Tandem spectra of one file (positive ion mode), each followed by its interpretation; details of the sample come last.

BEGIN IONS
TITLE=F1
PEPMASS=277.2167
149.023 100
133.101 71 C10H13+
173.132 68 C13H17+
277.216 62 precursor
201.164 49 C15H21+ loss of C3H8O2
121.101 37 C9H13+
159.117 34 C12H15+
95.086 31 C7H11+
259.205 30 C18H27O+ loss of H2O
109.101 26 C8H13+
END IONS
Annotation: Composition C18H29O2+; not identified further. Possibly formed in the source. Eluted at 6.8 min.

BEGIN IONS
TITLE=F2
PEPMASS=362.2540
291.195 100 C18H27O3+ loss of H9NO3
309.206 62 C18H29O4+ loss of 2 H2O + NH3
123.080 55 C8H11O+
141.091 51 C8H13O2+
95.086 48 C7H11+
81.070 46 C6H9+
273.185 40 C18H25O2+ loss of H11NO4
93.070 39 C7H9+
139.112 25 C9H15O+
121.101 24 C9H13+
END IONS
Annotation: [M+NH4]+ of C18H32O6; a weak lead is FA 18:2+4O, CCC(O)C1CC(O)C(C=CC(O)CCCCCCCC(=O)O)O1 or something close to it. Eluted at 4.3 min.

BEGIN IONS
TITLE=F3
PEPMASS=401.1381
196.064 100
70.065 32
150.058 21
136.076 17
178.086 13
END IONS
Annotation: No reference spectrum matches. Formula candidates: C17H25N2O7S+, score 0.43. Small ions: 70.065 C4H8N+. Possible markers: 70.065 (proline immonium). Eluted at 3.1 min.

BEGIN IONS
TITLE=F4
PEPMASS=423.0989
423.097 100 precursor
218.025 69
172.019 41
262.048 24 C11H13KNO4+
101.060 17 C5H9O2+
126.100 14
359.102 13 C16H20KN2O5+ loss of CH4OS
125.096 11 C8H13O+
363.119 10 C17H24KO6+ loss of N2S
102.063 9
END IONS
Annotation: Ion C17H24KN2O6S+, likely [M+K]+ of C17H24N2O6S; structure open. This ion alone may not settle the call. Eluted at 2.9 min.

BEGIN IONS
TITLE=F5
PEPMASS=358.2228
325.201 100
307.190 85
289.180 60
251.128 57
205.122 33
263.164 29 C16H23O3+ loss of C2H9NO3
74.096 29 C4H12N+
261.185 28 C17H25O2+ loss of CH7NO4
267.159 28 C15H23O4+ loss of C3H9NO2
179.106 27 C11H15O2+
END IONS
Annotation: Best ion formula, uncertain: C18H32NO6+. Eluted at 4.4 min.

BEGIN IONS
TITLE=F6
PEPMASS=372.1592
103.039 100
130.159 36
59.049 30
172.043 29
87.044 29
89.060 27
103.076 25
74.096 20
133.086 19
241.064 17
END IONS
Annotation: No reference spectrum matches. Formula candidates: C16H26N3O5S+, score 0.70. If right, neutral C16H25N3O5S, [M+H]+. Assuming C16H26N3O5S+: main product ions: 241.064 C10H13N2O3S+, 172.043 C7H10NO2S+, 133.086 C6H13O3+, 130.159 C8H20N+, 103.076 C5H11O2+, 103.039 C4H7O3+, 89.060 C4H9O2+, 87.044 C4H7O2+, 74.096 C4H12N+, 59.049 C3H7O+. Eluted at 3.9 min.

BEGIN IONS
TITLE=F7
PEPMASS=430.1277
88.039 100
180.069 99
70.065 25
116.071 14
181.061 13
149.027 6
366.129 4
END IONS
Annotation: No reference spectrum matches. Formula candidates: C17H24N3O8S+, score 0.55. If right, neutral C17H23N3O8S, [M+H]+. Assuming C17H24N3O8S+: fragments: 366.129 C16H20N3O7+, 181.061 C8H9N2O3+, 180.069 C6H14NO3S+, 149.027 C5H9O3S+, 116.071 C5H10NO2+, 88.039 C3H6NO2+, 70.065 C4H8N+. Eluted at 3.5 min.

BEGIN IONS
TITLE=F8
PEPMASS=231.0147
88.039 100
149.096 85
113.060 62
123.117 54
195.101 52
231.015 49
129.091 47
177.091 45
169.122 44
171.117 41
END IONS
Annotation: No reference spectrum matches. No confident formula. Small ions: 88.039 C3H6NO2+. Eluted at 3.5 min.

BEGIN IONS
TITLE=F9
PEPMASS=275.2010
275.201 100 precursor
258.112 69
125.096 41 C8H13O+
147.117 38 C11H15+
138.055 33
229.134 26
257.190 24 C18H25O+ loss of H2O
119.086 23 C9H11+
107.086 22 C8H11+
105.070 21 C8H9+
END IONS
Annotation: Composition C18H27O2+; not identified further. Eluted at 5.3 min.

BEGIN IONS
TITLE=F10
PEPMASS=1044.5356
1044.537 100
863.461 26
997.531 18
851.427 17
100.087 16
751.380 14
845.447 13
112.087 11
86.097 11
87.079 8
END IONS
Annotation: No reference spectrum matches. No confident formula. Small ions: 112.087 C5H10N3+, 86.097 C5H12N+. Possible markers: 86.097 (leucine or isoleucine immonium). Eluted at 4.7 min.

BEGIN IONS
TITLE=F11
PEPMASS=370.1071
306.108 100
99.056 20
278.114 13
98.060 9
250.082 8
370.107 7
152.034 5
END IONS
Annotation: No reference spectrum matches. Formula candidates: C15H20N3O6S+, score 0.79. If right, neutral C15H19N3O6S, [M+H]+. Assuming C15H20N3O6S+: peaks explained: 306.108 C14H16N3O5+, 278.114 C13H16N3O4+, 250.082 C11H12N3O4+, 152.034 C7H6NO3+, 99.056 C4H7N2O+, 98.060 C5H8NO+. Eluted at 3.2 min.

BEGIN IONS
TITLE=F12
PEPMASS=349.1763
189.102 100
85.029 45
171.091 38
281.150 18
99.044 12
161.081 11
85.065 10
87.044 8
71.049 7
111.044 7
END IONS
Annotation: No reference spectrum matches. Formula candidates: C18H25N2O5+, score 0.50. If right, neutral C18H24N2O5, [M+H]+. Assuming C18H25N2O5+: assigned ions: 281.150 C14H21N2O4+, 189.102 C11H13N2O+, 171.091 C11H11N2+, 161.081 C7H13O4+, 111.044 C6H7O2+, 99.044 C5H7O2+, 87.044 C4H7O2+, 85.065 C5H9O+, 85.029 C4H5O2+, 71.049 C4H7O+. Eluted at 3.8 min.

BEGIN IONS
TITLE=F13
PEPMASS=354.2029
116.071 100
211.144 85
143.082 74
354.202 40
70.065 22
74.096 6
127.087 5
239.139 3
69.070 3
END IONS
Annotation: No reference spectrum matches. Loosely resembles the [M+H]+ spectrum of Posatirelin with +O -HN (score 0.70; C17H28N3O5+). Formula candidates: C17H28N3O5+, score 0.62. If right, neutral C17H27N3O5, [M+H]+. Assuming C17H28N3O5+: main product ions: 211.144 C11H19N2O2+, 143.082 C6H11N2O2+, 127.087 C6H11N2O+, 116.071 C5H10NO2+, 74.096 C4H12N+, 70.065 C4H8N+. Eluted at 4.8 min.

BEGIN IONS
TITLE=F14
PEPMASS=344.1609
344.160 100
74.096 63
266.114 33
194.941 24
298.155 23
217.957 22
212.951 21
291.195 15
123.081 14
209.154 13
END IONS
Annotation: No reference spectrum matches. No confident formula. Precursor loses CH2O2 to 298.155, C6H6 to 266.114. Small ions: 123.081 C8H11O+, 74.096 C4H12N+. Eluted at 5.1 min.

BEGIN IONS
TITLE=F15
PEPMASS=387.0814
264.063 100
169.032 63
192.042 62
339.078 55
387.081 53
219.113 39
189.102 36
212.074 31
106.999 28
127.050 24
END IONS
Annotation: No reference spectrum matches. No confident formula. Precursor loses CH4S to 339.078. Small ions: 127.050 C5H7N2O2+. Eluted at 3.6 min.

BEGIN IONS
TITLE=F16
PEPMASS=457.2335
303.134 100 C16H19N2O4+
257.128 68 C15H17N2O2+
285.124 19 C16H17N2O3+
74.096 9 C4H12N+
130.159 7 C8H20N+
97.065 5 C6H9O+
123.081 5 C8H11O+
259.145 4 C15H19N2O2+
109.065 4 C7H9O+
139.075 4 C8H11O2+
END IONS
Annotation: Ion C25H33N2O6+, likely [M+H]+ of C25H32N2O6; structure open. Eluted at 5.0 min.

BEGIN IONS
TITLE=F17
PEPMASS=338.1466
136.062 100 C5H6N5+
141.091 76 C8H13O2+
123.080 50 C8H11O+
81.070 28 C6H9+
95.086 16 C7H11+
338.147 8 precursor
END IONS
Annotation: Best ion formula, uncertain: C14H20N5O5+. Eluted at 3.1 min.

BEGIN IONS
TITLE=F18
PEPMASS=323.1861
305.149 100
99.044 93 C5H7O2+
247.133 46 C15H19O3+ loss of C3H8O2
245.129 32
287.138 31
305.177 29
215.143 29 C15H19O+
165.055 27 C9H9O3+
257.154 27 C17H21O2+ loss of CH6O3
275.164 25 C17H23O3+ loss of CH4O2
END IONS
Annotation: Best ion formula, uncertain: C18H27O5+. This scan alone may not settle the call. Eluted at 3.7 min.

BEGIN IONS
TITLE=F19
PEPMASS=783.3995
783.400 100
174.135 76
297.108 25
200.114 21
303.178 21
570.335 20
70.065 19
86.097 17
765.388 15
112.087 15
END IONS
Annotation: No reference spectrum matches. No confident formula. Precursor loses H2O to 765.388. Small ions: 174.135 C6H16N5O+, 86.097 C5H12N+, 70.065 C4H8N+. Possible markers: 86.097 (leucine or isoleucine immonium), 70.065 (proline immonium). Eluted at 3.2 min.

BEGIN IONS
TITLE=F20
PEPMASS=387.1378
387.137 100 precursor
169.032 37 C8H9O2S+
219.113 23 C12H15N2O2+
212.074 19 C10H14NO2S+
189.102 19 C11H13N2O+
127.050 12 C5H7N2O2+
218.105 10 C12H14N2O2+•
120.081 9 C8H10N+
151.021 8 C8H7OS+
194.063 7 C10H12NOS+
END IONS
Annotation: Ion C20H23N2O4S+, likely [M+H]+ of C20H22N2O4S; structure open. Eluted at 3.7 min.

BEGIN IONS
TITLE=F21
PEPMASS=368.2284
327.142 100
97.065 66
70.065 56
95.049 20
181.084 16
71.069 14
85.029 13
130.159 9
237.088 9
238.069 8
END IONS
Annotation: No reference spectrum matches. No confident formula. Small ions: 130.159 C8H20N+, 97.065 C6H9O+, 95.049 C6H7O+, 85.029 C4H5O2+, 70.065 C4H8N+. Possible markers: 70.065 (proline immonium). Eluted at 2.9 min.

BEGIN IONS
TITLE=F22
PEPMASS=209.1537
209.153 100 precursor
84.960 20
109.101 16 C8H13+
149.133 15 C11H17+ loss of C2H4O2
191.143 9 C13H19O+ loss of H2O
151.112 8 C10H15O+ loss of C3H6O
107.086 8 C8H11+
121.101 7 C9H13+ loss of C4H8O2
153.091 7 C9H13O2+ loss of C4H8
167.106 6 C10H15O2+ loss of C3H6
END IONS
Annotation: Composition C13H21O2+; not identified further. Eluted at 5.3 min.

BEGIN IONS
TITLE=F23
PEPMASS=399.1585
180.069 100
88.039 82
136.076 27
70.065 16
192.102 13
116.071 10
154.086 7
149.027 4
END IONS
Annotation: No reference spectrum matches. Formula candidates: C18H27N2O6S+, score 0.46; C21H24ClN4O2+, score 0.21. Small ions: 116.071 C5H10NO2+, 88.039 C3H6NO2+, 70.065 C4H8N+. Possible markers: 70.065 (proline immonium). Eluted at 3.2 min.

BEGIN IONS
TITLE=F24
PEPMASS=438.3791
89.060 100
133.086 65
239.149 58 C10H23O6+
130.159 46
71.086 37 C5H11+
57.070 37 C4H9+
421.352 30 C23H49O6+ loss of NH3
85.101 26 C6H13+
74.097 23
177.112 13
END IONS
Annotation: Best ion formula, uncertain: C23H52NO6+. Eluted at 7.5 min.

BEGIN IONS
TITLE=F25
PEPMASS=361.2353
361.235 100 precursor
116.053 18
121.101 7 C9H13+
109.101 6 C8H13+
95.086 6 C7H11+
133.101 6 C10H13+
107.086 5 C8H11+
343.226 5 C20H32NaO3+ loss of H2O
125.096 5 C8H13O+
147.117 5 C11H15+
END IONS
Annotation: Best ion formula, uncertain: C20H34NaO4+. Eluted at 6.8 min.

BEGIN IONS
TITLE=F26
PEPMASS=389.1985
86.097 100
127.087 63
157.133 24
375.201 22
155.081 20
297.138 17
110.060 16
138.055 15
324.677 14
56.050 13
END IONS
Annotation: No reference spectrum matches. No confident formula. Small ions: 110.060 C6H8NO+, 86.097 C5H12N+, 56.050 C3H6N+. Possible markers: 86.097 (leucine or isoleucine immonium). Eluted at 3.2 min.

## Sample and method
Species named by the depositors: Cyanobacteria
Instrument: Q Exactive
Study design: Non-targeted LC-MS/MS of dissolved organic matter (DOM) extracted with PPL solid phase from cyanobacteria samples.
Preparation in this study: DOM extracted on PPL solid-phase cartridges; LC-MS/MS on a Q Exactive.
Material: dissolved organic matter PPL extract
Extract: PPL solid phase extraction
Title: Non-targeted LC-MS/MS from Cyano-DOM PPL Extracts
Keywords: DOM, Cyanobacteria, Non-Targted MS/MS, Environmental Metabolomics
